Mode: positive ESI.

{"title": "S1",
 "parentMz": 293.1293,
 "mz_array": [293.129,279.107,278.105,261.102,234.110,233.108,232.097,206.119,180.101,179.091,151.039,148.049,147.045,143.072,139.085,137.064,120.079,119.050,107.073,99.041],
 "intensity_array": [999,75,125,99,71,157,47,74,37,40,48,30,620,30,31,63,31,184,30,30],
 "label": ["precursor","","","","","C16H13N2+ (loss of C2H4O2)","","","","","","","C9H7O2+ (loss of C9H10N2)","","","","","C8H7O+ (loss of C10H10N2O)","",""]}
Interpretation: Likely formula C18H16N2O2 ([M+H]+, ion C18H17N2O2+). Observed at 255 s.

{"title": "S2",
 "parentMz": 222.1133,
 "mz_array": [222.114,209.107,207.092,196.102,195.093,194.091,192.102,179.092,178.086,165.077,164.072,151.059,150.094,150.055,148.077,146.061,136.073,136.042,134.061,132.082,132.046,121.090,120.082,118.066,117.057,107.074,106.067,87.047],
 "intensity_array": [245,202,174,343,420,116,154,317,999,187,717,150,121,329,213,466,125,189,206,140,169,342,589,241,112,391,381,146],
 "label": ["precursor","","","","","","","","C10H12NO2+ (loss of C2H4O)","","C9H10NO2+ (loss of C3H6O)","","","","C9H10NO+ (loss of C3H6O2)","C9H8NO+ (loss of C3H8O2)","","","C8H8NO+ (loss of C4H8O2)","C9H10N+ (loss of C3H6O3)","C8H6NO+ (loss of C4H10O2)","C8H11N+•","C8H10N+ (loss of C4H6O3)","C8H8N+ (loss of C4H8O3)","","C7H9N+•","C7H8N+ (loss of C5H8O3)",""]}
Interpretation: Ion formula probably C12H16NO3+. This ion alone may not settle the call. Observed at 235 s.

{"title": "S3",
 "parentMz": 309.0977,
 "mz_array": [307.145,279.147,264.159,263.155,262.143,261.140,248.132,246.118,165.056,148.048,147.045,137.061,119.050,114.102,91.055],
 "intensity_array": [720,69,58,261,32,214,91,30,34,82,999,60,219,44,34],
 "label": ["","","","","","","","","","","C9H7O2+ (loss of C6H10O5)","","C8H7O+ (loss of C7H10O6)","",""]}
Interpretation: Likely formula C15H16O7 ([M+H]+, ion C15H17O7+). Likely class: Cinnamic acids and derivatives. Observed at 254 s.

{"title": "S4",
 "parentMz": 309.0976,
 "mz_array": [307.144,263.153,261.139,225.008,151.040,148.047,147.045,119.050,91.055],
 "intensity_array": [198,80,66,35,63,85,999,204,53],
 "label": ["","","","","C8H7O3+ (loss of C7H10O4)","","C9H7O2+ (loss of C6H10O5)","C8H7O+ (loss of C7H10O6)","C7H7+"]}
Interpretation: Likely formula C15H16O7 ([M+H]+, ion C15H17O7+). A better scan would help confirm this. Observed at 255 s.

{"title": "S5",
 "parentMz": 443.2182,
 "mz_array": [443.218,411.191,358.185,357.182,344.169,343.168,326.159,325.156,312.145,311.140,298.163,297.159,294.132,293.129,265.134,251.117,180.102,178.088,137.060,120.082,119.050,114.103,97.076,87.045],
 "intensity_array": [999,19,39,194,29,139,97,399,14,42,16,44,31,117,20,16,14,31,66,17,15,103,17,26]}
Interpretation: By mass alone: 114.103 C5H12N3+, 87.045 C4H7O2+. Observed at 237 s.

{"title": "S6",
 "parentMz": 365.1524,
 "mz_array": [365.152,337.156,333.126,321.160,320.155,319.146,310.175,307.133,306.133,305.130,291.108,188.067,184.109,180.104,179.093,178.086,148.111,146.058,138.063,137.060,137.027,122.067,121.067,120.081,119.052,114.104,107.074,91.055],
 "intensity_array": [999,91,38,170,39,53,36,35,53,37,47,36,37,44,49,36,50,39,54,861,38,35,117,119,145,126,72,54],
 "label": ["precursor","C20H21N2O3+ (loss of CO)","C20H17N2O3+ (loss of CH4O)","C20H21N2O2+ (loss of CO2)","","C20H19N2O2+ (loss of CH2O2)","","C20H19O3+ (loss of CH2N2O)","","C19H17N2O2+ (loss of C2H4O2)","","","","","","","","","","","","","","C8H10N+","","","","C7H7+"]}
Interpretation: Ion formula probably C21H21N2O4+. A better scan would help confirm this. Observed at 266 s.

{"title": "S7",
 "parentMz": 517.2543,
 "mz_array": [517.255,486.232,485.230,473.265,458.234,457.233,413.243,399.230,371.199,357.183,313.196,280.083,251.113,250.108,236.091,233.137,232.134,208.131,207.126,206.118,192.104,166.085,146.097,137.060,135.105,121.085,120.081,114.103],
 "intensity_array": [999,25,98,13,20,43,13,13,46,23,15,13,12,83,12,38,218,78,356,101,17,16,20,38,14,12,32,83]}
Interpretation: Mass differences fit CH4O to 485.230, C2H4O2 to 457.233, C6H10O4 to 371.199. By mass alone: 146.097 C10H12N+, 120.081 C8H10N+, 114.103 C5H12N3+. Observed at 232 s.

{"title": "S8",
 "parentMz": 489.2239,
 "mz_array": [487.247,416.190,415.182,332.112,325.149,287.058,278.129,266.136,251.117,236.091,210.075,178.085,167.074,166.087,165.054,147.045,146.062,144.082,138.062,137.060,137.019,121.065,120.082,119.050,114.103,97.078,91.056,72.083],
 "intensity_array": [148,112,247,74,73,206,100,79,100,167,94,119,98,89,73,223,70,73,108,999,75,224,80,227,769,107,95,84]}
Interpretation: By mass alone: 144.082 C10H10N+, 121.065 C8H9O+, 120.082 C8H10N+, 114.103 C5H12N3+. Observed at 265 s.

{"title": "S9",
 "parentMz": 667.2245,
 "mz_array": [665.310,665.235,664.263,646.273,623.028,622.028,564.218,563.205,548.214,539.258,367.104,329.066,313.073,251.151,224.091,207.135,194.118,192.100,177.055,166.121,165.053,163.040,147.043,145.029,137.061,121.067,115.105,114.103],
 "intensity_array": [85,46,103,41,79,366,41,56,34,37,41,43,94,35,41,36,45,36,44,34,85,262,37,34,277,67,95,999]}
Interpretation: By mass alone: 114.103 C5H12N3+. Observed at 260 s.

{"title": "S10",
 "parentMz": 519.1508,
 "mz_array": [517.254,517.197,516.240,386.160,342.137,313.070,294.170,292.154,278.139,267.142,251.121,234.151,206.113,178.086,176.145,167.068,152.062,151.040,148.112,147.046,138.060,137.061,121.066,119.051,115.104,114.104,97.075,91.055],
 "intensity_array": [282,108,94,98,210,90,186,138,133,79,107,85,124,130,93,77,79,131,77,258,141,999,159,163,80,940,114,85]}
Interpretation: By mass alone: 121.066 C8H9O+, 91.055 C7H7+. Observed at 264 s.

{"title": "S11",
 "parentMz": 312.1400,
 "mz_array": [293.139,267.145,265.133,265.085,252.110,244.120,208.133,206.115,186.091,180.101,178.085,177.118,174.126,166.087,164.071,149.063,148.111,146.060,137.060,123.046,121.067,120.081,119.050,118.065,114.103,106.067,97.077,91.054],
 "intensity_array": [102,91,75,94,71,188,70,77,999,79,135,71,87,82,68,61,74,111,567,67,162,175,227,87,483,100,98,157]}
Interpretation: By mass alone: 120.081 C8H10N+, 118.065 C8H8N+, 114.103 C5H12N3+, 97.077 C5H9N2+, 91.054 C7H7+. Observed at 234 s.

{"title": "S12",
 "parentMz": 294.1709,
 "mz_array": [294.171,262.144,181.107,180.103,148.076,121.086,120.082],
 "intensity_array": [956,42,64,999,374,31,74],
 "label": ["precursor","C15H20NO3+ (loss of CH4O)","","C10H14NO2+ (loss of C6H10O2)","C9H10NO+ (loss of C7H14O3)","","C8H10N+ (loss of C8H14O4)"]}
Interpretation: Ion formula probably C16H24NO4+. Observed at 247 s.

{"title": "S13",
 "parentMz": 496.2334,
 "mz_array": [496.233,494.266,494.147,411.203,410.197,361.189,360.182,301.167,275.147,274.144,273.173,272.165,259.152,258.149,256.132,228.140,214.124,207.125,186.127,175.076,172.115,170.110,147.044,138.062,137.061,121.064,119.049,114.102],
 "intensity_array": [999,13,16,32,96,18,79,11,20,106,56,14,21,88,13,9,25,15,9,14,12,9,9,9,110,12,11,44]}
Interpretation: By mass alone: 114.102 C5H12N3+. Observed at 263 s.

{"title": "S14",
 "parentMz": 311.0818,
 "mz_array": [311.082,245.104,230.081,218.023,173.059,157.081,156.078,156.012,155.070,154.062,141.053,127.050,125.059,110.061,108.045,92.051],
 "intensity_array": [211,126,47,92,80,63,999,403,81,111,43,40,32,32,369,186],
 "label": ["precursor","C12H13N4O2+ (loss of H2O2S)","","C6H8N3O4S+ (*S(=O)(=O)Nc1cc(OC)nc(OC)n1)","","","C6H10N3O2+ (*Nc1cc(OC)nc(OC)n1)","C6H6NO2S+ (*S(=O)(=O)c1ccc(N)cc1)","","C6H8N3O2+ (*Nc1cc(OC)nc(OC)n1)","","","","","C6H6NO+","C6H6N+ (*c1ccc(N)cc1)"]}
Interpretation: [M+H]+ of C12H14N4O4S, probably Sulfadimethoxine, COc1cc(NS(=O)(=O)c2ccc(N)cc2)nc(OC)n1. Likely class: Benzene and substituted derivatives. Observed at 261 s.
Candidates for C12H14N4O4S [M+H]+, with the chance of each: Sulfadimethoxine, COc1cc(NS(=O)(=O)c2ccc(N)cc2)nc(OC)n1, p=0.79; sulphamoprine, COc1cc(OC)nc(NS(=O)(=O)c2ccc(N)cc2)n1, p=0.09; Sulfadoxine, COc1ncnc(NS(=O)(=O)c2ccc(N)cc2)c1OC, p=0.05; not listed, p=0.07

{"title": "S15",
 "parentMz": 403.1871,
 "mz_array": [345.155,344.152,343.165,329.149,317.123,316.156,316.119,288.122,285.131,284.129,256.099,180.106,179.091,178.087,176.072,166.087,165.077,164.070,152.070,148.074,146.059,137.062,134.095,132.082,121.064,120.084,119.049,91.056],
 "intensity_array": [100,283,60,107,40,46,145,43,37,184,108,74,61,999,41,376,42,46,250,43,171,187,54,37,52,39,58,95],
 "label": ["","C19H22NO5+ (loss of C2H5NO)","","","","C18H22NO4+ (loss of C3H5NO2)","C17H18NO5+ (loss of C4H9NO)","","","C17H18NO3+ (loss of C4H9NO3)","C15H14NO3+ (loss of C6H13NO3)","","","C10H12NO2+","C10H10NO2+","C9H12NO2+","C6H13O5+","","","","","","","","","","",""]}
Interpretation: Ion formula probably C21H27N2O6+. Observed at 294 s.
Candidates for C21H26N2O6 [M+H]+, with the chance of each: COC(=O)CCc1c(Cc2[nH]c(C=O)c(C)c2CCC(=O)OC)[nH]c(C=O)c1C, p=0.11; not listed, p=0.89

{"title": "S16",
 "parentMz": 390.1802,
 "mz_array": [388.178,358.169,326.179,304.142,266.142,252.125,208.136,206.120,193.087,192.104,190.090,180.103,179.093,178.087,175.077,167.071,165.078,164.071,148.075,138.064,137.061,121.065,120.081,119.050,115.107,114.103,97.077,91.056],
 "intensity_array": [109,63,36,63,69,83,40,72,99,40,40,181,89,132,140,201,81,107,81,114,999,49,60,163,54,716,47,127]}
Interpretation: By mass alone: 120.081 C8H10N+, 114.103 C5H12N3+. Observed at 240 s.

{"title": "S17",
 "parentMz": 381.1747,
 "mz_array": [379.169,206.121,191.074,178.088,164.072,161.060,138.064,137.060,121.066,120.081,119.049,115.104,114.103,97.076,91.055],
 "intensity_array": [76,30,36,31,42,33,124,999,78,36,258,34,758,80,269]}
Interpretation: By mass alone: 121.066 C8H9O+, 114.103 C5H12N3+, 97.076 C5H9N2+, 91.055 C7H7+. Observed at 260 s.

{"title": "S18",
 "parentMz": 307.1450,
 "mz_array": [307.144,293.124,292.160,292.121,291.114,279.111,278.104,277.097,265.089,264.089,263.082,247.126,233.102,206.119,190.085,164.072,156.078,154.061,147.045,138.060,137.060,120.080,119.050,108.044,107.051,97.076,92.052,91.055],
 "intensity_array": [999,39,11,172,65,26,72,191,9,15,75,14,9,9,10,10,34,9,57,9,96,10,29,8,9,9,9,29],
 "label": ["precursor","","","C18H16N2O2+•","C18H15N2O2+ (loss of CH4)","","","C17H13N2O2+ (loss of C2H6)","","","C16H11N2O2+ (loss of C3H8)","","","","","C9H10NO2+ (loss of C10H9N)","","","C9H7O2+ (loss of C10H12N2)","","","","C8H7O+ (loss of C11H12N2O)","C6H6NO+ (loss of C13H13NO)","","C5H9N2+","","C7H7+"]}
Interpretation: Likely formula C19H18N2O2 ([M+H]+, ion C19H19N2O2+). Observed at 264 s.

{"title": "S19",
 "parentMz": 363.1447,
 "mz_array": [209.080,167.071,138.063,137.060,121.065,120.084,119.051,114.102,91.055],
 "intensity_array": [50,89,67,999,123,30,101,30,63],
 "label": ["","C9H11O3+ (loss of C10H12O4)","","","C8H9O+","","C8H7O+","","C7H7+"]}
Interpretation: Likely formula C19H22O7 ([M+H]+, ion C19H23O7+). Observed at 271 s.

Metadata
Source given for the study: food metagenome
Acquired on: maXis
Food category: food_source_plant
Setting: solid material, frozen
Material: Olives_NFS
Method: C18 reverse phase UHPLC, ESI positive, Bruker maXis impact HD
Extract: ethanol-water (19:1)
Study: GFOP - Food - Beverage - Data set 1
Keywords: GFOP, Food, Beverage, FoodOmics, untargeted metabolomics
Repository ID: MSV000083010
